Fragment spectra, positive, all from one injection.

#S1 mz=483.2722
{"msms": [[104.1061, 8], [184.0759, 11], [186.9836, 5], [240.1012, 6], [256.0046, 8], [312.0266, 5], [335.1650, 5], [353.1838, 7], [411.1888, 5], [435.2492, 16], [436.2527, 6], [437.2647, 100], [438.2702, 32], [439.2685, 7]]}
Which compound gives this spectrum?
Mass differences fit CH2O2 to 437.2647. Low-mass fragments fit 104.1061 C5H14NO+. Retention time: 361 s.

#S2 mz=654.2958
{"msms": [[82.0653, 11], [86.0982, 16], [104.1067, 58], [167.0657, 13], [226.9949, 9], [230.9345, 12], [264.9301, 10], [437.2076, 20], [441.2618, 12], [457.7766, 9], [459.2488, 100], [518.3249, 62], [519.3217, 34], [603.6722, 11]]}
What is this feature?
Low-mass fragments fit 104.1067 C5H14NO+, 82.0653 C5H8N+. Retention time: 374 s.

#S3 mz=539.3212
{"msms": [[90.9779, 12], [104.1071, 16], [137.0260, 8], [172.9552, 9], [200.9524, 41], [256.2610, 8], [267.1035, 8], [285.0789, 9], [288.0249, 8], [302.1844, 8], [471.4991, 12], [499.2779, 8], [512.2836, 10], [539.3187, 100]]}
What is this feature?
Low-mass fragments fit 104.1071 C5H14NO+. Retention time: 379 s.

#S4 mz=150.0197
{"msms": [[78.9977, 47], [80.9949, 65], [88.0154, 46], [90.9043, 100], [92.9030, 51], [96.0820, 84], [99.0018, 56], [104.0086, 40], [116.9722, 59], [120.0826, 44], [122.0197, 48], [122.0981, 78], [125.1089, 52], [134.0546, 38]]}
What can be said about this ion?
Unknown. Retention time: 328 s.

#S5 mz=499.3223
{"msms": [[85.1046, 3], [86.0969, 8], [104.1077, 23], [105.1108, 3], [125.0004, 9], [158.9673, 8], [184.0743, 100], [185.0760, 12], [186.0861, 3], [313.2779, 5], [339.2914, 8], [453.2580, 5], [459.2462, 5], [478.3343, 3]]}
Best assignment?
Low-mass fragments fit 104.1077 C5H14NO+, 86.0969 C5H12N+. Retention time: 379 s.

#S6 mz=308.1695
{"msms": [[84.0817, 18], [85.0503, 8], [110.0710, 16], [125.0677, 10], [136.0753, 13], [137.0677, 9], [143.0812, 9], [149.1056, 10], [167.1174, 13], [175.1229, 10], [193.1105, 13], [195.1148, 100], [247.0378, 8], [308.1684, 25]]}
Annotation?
Low-mass fragments fit 143.0812 C6H11N2O2+, 110.0710 C5H8N3+, 84.0817 C5H10N+. Retention time: 94 s.

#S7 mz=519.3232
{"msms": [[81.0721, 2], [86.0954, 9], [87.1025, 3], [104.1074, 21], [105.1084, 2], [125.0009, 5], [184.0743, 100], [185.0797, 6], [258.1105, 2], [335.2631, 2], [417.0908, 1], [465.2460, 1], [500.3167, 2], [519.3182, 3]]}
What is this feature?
Ion formula probably C24H50NNaO7P+. What was isolated is the M+1 isotope of that ion. Estimated probability 0.75. Retention time: 342 s.

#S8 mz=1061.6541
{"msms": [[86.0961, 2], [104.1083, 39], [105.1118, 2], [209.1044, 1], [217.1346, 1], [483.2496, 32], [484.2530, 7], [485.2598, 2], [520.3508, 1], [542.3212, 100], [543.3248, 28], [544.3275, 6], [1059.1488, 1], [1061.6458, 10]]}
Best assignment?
Ion formula probably C52H100N2NaO14P2+. Much of the strong signal is not assigned to this ion. Retention time: 363 s.

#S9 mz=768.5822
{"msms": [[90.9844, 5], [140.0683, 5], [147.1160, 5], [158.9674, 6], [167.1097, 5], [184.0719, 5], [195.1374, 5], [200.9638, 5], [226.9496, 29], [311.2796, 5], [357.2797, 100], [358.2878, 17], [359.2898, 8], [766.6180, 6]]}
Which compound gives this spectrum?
Ion formula probably C48H79O7+. What was isolated is the M+1 isotope of that ion. Estimated probability 0.60. Retention time: 400 s.

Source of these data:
Source given for the study: multiple bacteria species
MS platform: maXis
Extract: methanol
Time: 72 h anaerobic incubation
Method: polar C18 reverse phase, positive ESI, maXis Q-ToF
Strain: Clostridium sp. KLE 1755
Medium: fecal culture medium with bile salts
Material: bacterial culture
Dataset: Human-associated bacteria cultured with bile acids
